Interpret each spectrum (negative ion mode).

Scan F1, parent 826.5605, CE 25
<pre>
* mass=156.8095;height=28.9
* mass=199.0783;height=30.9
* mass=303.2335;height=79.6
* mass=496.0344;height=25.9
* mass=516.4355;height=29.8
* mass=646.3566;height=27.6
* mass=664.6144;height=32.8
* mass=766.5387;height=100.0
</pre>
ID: Likely the lipid PE 38:4 (C43H78NO8P, [M+CH3COO]-). Confidence 0.82. Observed at 0.1 min.
Fragment ions: 766.5387 C43H77NO8P- loss of C2H4O2 | 303.2335 C20H31O2-

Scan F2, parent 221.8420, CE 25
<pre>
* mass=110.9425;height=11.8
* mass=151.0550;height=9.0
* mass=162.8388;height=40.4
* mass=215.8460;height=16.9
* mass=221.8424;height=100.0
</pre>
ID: Reads as inorganic or metal-containing ion. Confidence 0.65. Observed at 0.4 min.

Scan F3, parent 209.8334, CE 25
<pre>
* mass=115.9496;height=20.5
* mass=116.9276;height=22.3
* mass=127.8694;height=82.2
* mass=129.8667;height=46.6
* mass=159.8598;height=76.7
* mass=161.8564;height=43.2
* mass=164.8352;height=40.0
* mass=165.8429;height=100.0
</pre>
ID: Reads as inorganic or metal-containing ion. Confidence 0.80. Observed at 0.4 min.

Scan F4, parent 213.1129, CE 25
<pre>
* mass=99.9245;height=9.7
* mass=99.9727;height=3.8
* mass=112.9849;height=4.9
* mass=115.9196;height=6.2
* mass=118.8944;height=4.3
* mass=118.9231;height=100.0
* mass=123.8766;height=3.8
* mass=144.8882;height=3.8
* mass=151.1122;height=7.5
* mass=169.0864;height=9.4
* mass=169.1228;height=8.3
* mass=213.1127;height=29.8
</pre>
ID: No confident match or formula. The spectrum may be mixed. Observed at 0.4 min.

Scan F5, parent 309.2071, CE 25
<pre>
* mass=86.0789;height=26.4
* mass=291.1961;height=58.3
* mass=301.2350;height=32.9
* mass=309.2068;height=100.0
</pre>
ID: Ion formula C18H29O4-; adduct and structure open. Observed at 0.4 min.

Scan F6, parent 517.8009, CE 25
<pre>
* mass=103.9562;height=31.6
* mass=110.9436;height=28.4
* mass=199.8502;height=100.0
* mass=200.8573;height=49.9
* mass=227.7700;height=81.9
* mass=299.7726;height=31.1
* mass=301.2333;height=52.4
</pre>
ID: Reads as inorganic or metal-containing ion. Confidence 0.65. Observed at 0.9 min.

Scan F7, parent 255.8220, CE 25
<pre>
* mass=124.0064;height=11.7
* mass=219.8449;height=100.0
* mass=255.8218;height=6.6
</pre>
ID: Reads as inorganic or metal-containing ion. Confidence 0.65. Observed at 0.9 min.

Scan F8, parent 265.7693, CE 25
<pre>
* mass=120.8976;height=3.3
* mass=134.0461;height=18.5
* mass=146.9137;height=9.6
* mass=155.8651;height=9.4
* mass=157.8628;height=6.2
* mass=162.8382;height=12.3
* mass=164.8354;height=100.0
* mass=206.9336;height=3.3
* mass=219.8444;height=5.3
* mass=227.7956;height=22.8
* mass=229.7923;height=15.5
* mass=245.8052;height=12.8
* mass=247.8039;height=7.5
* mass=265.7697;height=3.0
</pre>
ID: Reads as inorganic or metal-containing ion. Confidence 0.65. Observed at 0.9 min.

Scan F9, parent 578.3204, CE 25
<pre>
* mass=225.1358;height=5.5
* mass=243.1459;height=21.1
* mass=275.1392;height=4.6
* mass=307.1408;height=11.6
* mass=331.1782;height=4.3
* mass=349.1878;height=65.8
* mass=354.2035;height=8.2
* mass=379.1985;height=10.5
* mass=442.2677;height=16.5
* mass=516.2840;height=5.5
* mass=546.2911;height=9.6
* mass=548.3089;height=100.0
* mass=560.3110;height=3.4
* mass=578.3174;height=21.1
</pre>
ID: Tentative composition C28H44N5O8-. Confidence 0.71. Observed at 1.1 min.
Fragment ions: 578.3174 C28H44N5O8- precursor | 548.3089 C27H42N5O7- loss of CH2O | 442.2677 C20H36N5O6- loss of C8H8O2 | 379.1985 C18H27N4O5- loss of C10H17NO3 | 354.2035 C17H28N3O5- | 349.1878 C17H25N4O4- | 307.1408 C14H19N4O4- | 275.1392 C15H19N2O3- | 243.1459 C10H19N4O3- | 225.1358 C10H17N4O2-

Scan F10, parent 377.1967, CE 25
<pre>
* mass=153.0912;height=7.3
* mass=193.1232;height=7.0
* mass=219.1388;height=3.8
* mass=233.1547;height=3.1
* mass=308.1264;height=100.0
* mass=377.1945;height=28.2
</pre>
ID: Tentative composition C21H29O6-. Confidence 0.74. Observed at 1.1 min.
Fragment ions: 377.1945 C21H29O6- precursor | 308.1264 C16H20O6-• | 193.1232 C12H17O2- loss of C9H12O4 | 153.0912 C9H13O2-

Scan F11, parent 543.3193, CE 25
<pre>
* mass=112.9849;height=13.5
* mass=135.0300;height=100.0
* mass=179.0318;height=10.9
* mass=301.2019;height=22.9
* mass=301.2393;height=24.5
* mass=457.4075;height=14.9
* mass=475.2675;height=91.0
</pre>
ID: Tentative formulas, best first: C29H43N4O6-, score 0.12. Observed at 1.2 min.

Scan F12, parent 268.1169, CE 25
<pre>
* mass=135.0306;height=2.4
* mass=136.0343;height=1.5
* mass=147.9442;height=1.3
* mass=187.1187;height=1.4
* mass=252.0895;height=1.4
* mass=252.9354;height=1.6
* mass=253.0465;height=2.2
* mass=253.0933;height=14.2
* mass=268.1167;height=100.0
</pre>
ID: Tentative formulas, best first: C17H18NS-, score 0.24. Observed at 1.2 min.

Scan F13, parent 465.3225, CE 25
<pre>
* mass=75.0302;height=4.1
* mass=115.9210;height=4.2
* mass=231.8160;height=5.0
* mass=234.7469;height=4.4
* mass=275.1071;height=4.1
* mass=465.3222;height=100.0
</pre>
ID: Tentative composition C27H45O6-. Observed at 1.3 min.

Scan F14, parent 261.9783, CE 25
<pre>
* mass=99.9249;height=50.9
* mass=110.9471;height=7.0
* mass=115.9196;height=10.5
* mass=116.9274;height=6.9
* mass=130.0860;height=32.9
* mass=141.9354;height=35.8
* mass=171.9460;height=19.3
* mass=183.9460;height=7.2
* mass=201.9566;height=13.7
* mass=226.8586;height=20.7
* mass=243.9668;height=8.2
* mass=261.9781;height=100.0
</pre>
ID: Reads as inorganic or metal-containing ion. Confidence 0.65. Observed at 1.3 min.

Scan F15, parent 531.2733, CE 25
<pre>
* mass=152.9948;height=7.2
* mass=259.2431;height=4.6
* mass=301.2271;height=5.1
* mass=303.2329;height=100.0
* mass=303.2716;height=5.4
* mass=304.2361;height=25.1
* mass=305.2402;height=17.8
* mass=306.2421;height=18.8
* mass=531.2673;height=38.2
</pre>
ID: Tentatively the lipid LPG 20:4 (C26H45O9P, [M-H]-). Confidence 0.56. Observed at 1.5 min.
Fragment ions: 531.2673 C26H44O9P- precursor | 303.2329 C20H31O2- | 259.2431 C19H31- | 152.9948 C3H6O5P-

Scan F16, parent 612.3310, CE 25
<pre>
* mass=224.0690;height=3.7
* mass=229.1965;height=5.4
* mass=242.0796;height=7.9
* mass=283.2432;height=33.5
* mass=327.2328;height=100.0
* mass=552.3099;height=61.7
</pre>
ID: Ion formula C31H51NO9P-; adduct and structure open. Class: Glycerophospholipids. Confidence 0.99. Observed at 1.5 min.
Fragment ions: 552.3099 C29H47NO7P- loss of C2H4O2 | 327.2328 C22H31O2- | 283.2432 C21H31- | 242.0796 C7H17NO6P- | 229.1965 C17H25-

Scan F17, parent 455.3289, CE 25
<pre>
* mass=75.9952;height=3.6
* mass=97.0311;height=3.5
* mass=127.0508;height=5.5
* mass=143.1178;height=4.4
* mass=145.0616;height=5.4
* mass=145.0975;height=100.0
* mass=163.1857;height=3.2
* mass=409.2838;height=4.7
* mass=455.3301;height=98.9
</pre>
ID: Not annotated. Observed at 1.6 min.

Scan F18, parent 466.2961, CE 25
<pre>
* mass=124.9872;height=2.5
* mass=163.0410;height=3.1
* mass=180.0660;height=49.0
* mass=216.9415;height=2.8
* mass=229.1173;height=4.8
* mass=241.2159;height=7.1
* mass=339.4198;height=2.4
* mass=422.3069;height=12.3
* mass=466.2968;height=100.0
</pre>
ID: Tentatively the lipid FA 20:4 amide of tyrosine (C29H41NO4, [M-H]-). Confidence 0.52. Observed at 1.9 min.
Fragment ions: 466.2968 C29H40NO4- precursor | 422.3069 C28H40NO2- loss of CO2 | 180.0660 C9H10NO3-

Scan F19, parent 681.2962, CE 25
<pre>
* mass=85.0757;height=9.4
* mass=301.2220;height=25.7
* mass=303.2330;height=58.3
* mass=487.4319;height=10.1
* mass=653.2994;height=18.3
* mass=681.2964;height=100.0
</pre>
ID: Precursor loses CO to 653.2994. Tentative formulas, best first: C34H51O10P2-, score 0.40. Observed at 2.3 min.

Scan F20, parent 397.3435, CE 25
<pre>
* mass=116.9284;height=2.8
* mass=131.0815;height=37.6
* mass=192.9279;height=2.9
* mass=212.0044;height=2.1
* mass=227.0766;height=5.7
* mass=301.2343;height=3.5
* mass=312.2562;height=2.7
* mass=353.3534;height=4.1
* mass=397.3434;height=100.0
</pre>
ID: Tentative composition C23H45N2O3-. This scan alone may not settle the call. Confidence 0.75. Observed at 2.5 min.
Fragment ions: 397.3434 C23H45N2O3- precursor | 353.3534 C22H45N2O- loss of CO2 | 131.0815 C5H11N2O2-
Chance of each structure for C23H46N2O3 [M-H]-: 5-amino-2-(octadecanoylamino)pentanoic acid, CCCCCCCCCCCCCCCCCC(=O)NC(CCCN)C(=O)O (0.09) | 2-amino-5-(octadecanoylamino)pentanoic acid, CCCCCCCCCCCCCCCCCC(=O)NCCCC(N)C(=O)O (in silico) (0.03) | none of these (0.88)

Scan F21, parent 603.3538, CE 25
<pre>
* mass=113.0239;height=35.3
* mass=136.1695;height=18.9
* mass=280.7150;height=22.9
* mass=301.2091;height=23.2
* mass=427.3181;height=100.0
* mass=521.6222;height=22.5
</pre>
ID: Tentative composition C34H51O9-. Observed at 2.6 min.

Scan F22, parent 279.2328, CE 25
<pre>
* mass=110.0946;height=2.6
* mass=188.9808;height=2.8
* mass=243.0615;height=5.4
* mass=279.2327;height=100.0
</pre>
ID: Tentative composition C18H31O2-. May be an in-source fragment. Observed at 2.6 min.

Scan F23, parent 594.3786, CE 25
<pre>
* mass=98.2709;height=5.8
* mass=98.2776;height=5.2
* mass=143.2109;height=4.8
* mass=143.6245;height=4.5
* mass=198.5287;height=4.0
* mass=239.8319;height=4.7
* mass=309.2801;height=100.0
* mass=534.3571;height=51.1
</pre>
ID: Likely the lipid LPC 20:1 (C28H56NO7P, [M+HCOO]-). Confidence 0.81. Observed at 2.6 min.
Fragment ions: 534.3571 C27H53NO7P- loss of C2H4O2 | 309.2801 C20H37O2-

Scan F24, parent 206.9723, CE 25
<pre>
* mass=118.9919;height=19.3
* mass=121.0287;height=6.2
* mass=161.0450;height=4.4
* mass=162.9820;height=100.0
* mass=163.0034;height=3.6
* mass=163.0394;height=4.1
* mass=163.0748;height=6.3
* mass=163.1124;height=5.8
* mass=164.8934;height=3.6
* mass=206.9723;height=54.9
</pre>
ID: Precursor loses CO2 to 162.9820. Observed at 2.7 min.

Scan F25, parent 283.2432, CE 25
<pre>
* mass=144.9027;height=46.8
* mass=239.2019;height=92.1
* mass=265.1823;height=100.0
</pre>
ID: Tentative composition C21H31-. May be an in-source fragment. The spectrum may be mixed. Observed at 2.8 min.

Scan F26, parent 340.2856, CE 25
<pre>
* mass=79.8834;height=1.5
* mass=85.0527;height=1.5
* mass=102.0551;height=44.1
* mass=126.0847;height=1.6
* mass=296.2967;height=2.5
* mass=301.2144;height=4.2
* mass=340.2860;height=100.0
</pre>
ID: Tentative composition C20H38NO3-. Confidence 0.68. Observed at 2.9 min.
Fragment ions: 340.2860 C20H38NO3- precursor | 102.0551 C4H8NO2-

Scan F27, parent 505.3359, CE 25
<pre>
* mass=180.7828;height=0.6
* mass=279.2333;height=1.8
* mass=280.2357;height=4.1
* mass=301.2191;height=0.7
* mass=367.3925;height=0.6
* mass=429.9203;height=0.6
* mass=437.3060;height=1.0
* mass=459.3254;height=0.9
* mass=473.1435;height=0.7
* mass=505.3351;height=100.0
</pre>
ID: Unassigned. Observed at 3.3 min.

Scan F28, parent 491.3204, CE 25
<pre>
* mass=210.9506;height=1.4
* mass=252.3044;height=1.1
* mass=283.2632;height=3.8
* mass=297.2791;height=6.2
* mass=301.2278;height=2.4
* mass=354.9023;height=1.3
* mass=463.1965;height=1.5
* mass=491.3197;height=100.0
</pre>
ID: No confident match or formula. Observed at 3.6 min.

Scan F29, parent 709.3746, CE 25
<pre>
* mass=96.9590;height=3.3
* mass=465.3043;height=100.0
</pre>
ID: Tentative formulas, best first: C36H57N2O10S-, score 0.15. Observed at 3.8 min.

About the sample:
Source: Mus musculus
Mass spectrometer: Thermo Q Exactive Plus Orbitrap
Treatment: 24 h fasting then N-acetylcysteine
Method: negative mode, reversed phase C18
Time: 3 h NAC
Material: liver
Genotype: wild type
Run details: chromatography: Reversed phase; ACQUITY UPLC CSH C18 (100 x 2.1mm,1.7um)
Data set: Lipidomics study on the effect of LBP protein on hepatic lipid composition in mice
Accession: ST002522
